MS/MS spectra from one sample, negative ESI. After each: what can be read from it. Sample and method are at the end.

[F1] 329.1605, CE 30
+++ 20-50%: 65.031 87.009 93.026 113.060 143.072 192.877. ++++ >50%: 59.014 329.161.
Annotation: Best ion formula, uncertain: C16H25O7-. A better scan would help confirm this. The spectrum may be mixed. Retention time: 150 s.

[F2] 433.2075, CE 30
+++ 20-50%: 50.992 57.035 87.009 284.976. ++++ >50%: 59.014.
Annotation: Assigned ions: 87.009 C3H3O3-, 59.014 C2H3O2-, 57.035 C3H5O-. Best ion formula, uncertain: C20H33O10-. The spectrum may be mixed. Retention time: 151 s.

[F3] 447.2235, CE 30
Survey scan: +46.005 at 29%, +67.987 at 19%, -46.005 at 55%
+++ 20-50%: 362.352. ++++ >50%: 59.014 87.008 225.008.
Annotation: Ion formula C21H35O10-; adduct and structure open. Retention time: 150 s.

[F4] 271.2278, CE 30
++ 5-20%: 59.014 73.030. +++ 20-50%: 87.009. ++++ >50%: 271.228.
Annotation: Ion formula C16H31O3-; adduct and structure open. A better scan would help confirm this. The spectrum may be mixed. Retention time: 150 s.

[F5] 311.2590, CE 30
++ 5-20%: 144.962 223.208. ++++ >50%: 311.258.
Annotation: Ion formula C19H35O3-; adduct and structure open. A better scan would help confirm this. The spectrum may be mixed. Retention time: 150 s.

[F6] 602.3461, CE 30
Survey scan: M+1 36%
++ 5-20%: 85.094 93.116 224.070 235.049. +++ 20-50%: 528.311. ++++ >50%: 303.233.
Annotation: Probably LPC 20:4, C28H50NO7P, as [M+CH3COO]-. Retention time: 149 s.

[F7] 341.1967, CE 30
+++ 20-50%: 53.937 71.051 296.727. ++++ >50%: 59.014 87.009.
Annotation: Peaks explained: 87.009 C3H3O3-, 59.014 C2H3O2-. Best ion formula, uncertain: C18H29O6-. The spectrum may be mixed. Retention time: 150 s.

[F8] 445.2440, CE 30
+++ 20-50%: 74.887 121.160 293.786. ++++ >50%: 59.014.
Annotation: Best ion formula, uncertain: C22H37O9-. A better scan would help confirm this. The spectrum may be mixed. Retention time: 150 s.

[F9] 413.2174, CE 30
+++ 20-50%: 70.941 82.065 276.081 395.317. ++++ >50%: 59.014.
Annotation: Best ion formula, uncertain: C21H33O8-. Some main peaks are unassigned, so the spectrum may be mixed. The spectrum may be mixed. Retention time: 150 s.

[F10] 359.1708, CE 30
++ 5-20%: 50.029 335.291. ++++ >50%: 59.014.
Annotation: Best ion formula, uncertain: C17H27O8-. The spectrum may be mixed. Retention time: 151 s.

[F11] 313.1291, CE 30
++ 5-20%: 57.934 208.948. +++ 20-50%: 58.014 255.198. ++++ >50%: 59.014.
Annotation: Best ion formula, uncertain: C15H21O7-. A better scan would help confirm this. The spectrum may be mixed. Retention time: 151 s.

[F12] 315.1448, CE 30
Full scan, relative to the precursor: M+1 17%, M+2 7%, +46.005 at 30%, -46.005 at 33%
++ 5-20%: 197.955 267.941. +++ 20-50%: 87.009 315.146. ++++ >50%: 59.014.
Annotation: Best ion formula, uncertain: C15H23O7-. A better scan would help confirm this. Retention time: 150 s.

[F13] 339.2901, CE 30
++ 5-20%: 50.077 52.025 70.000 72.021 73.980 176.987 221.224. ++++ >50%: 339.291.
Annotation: Best ion formula, uncertain: C21H39O3-. The spectrum may be mixed. Retention time: 151 s.

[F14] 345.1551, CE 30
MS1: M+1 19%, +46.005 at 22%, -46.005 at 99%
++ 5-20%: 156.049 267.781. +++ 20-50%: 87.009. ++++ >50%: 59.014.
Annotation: Fragments: 87.009 C3H3O3-, 59.014 C2H3O2-. Best ion formula, uncertain: C16H25O8-. Retention time: 149 s.

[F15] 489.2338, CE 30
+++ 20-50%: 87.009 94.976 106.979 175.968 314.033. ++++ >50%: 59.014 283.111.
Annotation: Best ion formula, uncertain: C23H37O11-. Another ion of the same compound would help confirm this. Some main peaks are unassigned, so the spectrum may be mixed. The spectrum may be mixed. Retention time: 150 s.

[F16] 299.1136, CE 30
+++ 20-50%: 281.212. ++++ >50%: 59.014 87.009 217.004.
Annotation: Best ion formula, uncertain: C14H19O7-. Another ion of the same compound would help confirm this. The spectrum may be mixed. Retention time: 150 s.

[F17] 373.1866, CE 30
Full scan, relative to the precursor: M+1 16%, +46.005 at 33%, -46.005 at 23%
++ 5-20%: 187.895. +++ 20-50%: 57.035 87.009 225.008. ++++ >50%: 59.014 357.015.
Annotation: Best ion formula, uncertain: C18H29O8-. A better scan would help confirm this. Retention time: 149 s.

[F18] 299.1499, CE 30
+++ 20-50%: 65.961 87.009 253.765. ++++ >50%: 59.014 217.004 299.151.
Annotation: Ion formula C15H23O6-; adduct and structure open. Another ion of the same compound would help confirm this. The spectrum may be mixed. Retention time: 151 s.

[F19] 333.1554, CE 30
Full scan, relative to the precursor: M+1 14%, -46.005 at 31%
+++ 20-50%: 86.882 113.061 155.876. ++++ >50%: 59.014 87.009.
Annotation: Best ion formula, uncertain: C15H25O8-. Retention time: 149 s.

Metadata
Organism: Caenorhabditis elegans
MS platform: Thermo Orbitrap ID-X Tribrid
Method: negative mode lipidomics, C18
Medium: NGM plates with OP50, 51 mM NaCl
Time: day 1 adult
Genotype: wild type
Material: whole worms (day 1 adults)
Run details: sample source: C.Elegans tissue
Dataset: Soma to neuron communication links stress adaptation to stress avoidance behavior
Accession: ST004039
